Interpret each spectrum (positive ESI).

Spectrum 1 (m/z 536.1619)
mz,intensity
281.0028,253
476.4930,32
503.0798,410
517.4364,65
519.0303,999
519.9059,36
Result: Likely siloxane background ion. A better scan would help confirm this. Retention 88.1 min.

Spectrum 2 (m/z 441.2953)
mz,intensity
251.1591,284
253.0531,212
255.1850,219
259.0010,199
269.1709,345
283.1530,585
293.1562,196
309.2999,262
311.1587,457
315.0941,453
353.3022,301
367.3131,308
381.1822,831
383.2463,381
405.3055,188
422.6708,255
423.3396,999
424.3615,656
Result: Tentative composition C26H42NaO4+. A better scan would help confirm this. Much of the strong signal is not assigned to this ion. Retention 88.1 min.

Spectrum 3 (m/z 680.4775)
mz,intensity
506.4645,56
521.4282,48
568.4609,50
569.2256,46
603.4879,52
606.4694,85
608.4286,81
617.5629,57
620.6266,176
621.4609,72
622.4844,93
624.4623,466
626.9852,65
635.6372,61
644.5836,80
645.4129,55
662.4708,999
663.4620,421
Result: Tentative composition C42H67NO4P+. This ion alone may not settle the call. Retention 88.4 min.

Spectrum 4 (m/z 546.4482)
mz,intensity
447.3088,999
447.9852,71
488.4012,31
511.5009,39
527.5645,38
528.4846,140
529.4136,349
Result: Tentative composition C34H60NO4+. A better scan would help confirm this. Much of the strong signal is not assigned to this ion. Retention 88.6 min.

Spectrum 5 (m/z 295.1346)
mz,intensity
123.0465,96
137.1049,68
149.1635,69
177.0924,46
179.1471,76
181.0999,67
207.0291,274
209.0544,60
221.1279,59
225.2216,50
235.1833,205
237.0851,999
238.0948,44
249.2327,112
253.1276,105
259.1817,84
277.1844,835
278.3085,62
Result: Likely siloxane background ion. A better scan would help confirm this. Retention 88.6 min.

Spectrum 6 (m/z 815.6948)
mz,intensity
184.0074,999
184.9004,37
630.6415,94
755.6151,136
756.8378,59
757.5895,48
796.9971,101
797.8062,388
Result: Tentative composition C47H96N2O6P+. Retention 88.6 min.

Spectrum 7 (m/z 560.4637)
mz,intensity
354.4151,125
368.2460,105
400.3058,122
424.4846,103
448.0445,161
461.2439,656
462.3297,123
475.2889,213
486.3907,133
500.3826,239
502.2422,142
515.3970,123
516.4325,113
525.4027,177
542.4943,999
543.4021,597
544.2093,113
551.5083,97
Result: Tentative composition C35H62NO4+. A better scan would help confirm this. Much of the strong signal is not assigned to this ion. Retention 88.6 min.

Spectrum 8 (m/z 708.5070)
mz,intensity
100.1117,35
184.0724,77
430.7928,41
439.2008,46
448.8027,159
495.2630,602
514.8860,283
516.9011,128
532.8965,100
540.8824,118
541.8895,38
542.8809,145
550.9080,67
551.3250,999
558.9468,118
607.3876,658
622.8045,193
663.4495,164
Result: Losses from the precursor: C2H7N to 663.4495. Formula candidates: C44H71NO4P+, score 0.10. Retention 88.6 min.

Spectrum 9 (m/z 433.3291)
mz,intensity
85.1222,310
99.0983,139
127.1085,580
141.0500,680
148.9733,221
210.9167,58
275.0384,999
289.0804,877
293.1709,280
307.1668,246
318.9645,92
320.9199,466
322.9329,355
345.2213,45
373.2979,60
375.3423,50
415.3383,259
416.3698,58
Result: Tentative composition C27H45O4+. A better scan would help confirm this. Much of the strong signal is not assigned to this ion. Retention 88.7 min.

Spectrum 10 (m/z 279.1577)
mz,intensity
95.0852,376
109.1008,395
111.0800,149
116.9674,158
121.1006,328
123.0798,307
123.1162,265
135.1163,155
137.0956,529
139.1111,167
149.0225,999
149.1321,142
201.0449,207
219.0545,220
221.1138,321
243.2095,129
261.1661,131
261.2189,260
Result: Ion C16H23O4+, likely [M+H]+ of C16H22O4; structure open. Class: Benzene and substituted derivatives. Retention 88.7 min.
Ranked candidates for C16H22O4 [M+H]+: 0.09 Dibutyl phthalate, CCCCOC(=O)c1ccccc1C(=O)OCCCC; 0.03 Diisobutyl phthalate, CC(C)COC(=O)c1ccccc1C(=O)OCC(C)C; 0.88 none of these
Fragment ions: 95.0852 C7H11+; 109.1008 C8H13+; 111.0800 C7H11O+; 121.1006 C9H13+; 123.0798 C8H11O+; 123.1162 C9H15+; 135.1163 C10H15+; 137.0956 C9H13O+; 139.1111 C9H15O+; 149.0225 C8H5O3+; 149.1321 C11H17+

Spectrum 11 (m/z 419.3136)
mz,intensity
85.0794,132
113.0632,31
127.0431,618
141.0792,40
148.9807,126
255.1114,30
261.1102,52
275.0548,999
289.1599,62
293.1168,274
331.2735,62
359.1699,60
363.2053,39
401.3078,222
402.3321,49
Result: Tentative composition C26H43O4+. Much of the strong signal is not assigned to this ion. Retention 88.8 min.

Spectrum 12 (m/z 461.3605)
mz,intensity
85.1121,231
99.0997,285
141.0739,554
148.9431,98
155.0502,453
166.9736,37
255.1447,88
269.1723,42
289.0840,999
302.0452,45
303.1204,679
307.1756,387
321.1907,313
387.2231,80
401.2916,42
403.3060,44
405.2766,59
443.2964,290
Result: Composition C29H49O4+; not identified further. A better scan would help confirm this. Much of the strong signal is not assigned to this ion. Retention 88.9 min.

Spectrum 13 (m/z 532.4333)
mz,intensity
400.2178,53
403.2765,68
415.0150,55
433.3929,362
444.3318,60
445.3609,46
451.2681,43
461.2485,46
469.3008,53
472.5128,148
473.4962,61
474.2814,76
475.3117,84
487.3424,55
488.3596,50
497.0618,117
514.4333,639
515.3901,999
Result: Tentative composition C33H58NO4+. A better scan would help confirm this. Much of the strong signal is not assigned to this ion. Retention 89.0 min.

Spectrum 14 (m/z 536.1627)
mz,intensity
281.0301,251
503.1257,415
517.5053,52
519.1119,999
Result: Likely siloxane background ion. A better scan would help confirm this. Retention 89.1 min.

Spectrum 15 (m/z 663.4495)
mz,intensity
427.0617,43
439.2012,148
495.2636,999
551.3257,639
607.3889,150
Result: [M+H]+ of C42H63O4P, probably Tris(2,4-di-tert-butylphenyl)phosphate, CC(C)(C)c1ccc(OP(=O)(Oc2ccc(C(C)(C)C)cc2C(C)(C)C)Oc2ccc(C(C)(C)C)cc2C(C)(C)C)c(C(C)(C)C)c1. Class: Organic phosphoric acids and derivatives. Retention 89.3 min.
Ranked candidates for C42H63O4P [M+H]+: 0.80 Tris(2,4-di-tert-butylphenyl)phosphate, CC(C)(C)c1ccc(OP(=O)(Oc2ccc(C(C)(C)C)cc2C(C)(C)C)Oc2ccc(C(C)(C)C)cc2C(C)(C)C)c(C(C)(C)C)c1; 0.04 tris(3,5-ditert-butylphenyl) phosphate, CC(C)(C)c1cc(OP(=O)(Oc2cc(C(C)(C)C)cc(C(C)(C)C)c2)Oc2cc(C(C)(C)C)cc(C(C)(C)C)c2)cc(C(C)(C)C)c1; 0.16 none of these
Fragment ions: 439.2012 C26H32O4P+; 495.2636 C30H40O4P+; 551.3257 C34H48O4P+; 607.3889 C38H56O4P+ loss of C4H8

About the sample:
Organism: Mus musculus
Instrument: LTQ Orbitrap Velos
Material: lung
Time: 1 days
Method: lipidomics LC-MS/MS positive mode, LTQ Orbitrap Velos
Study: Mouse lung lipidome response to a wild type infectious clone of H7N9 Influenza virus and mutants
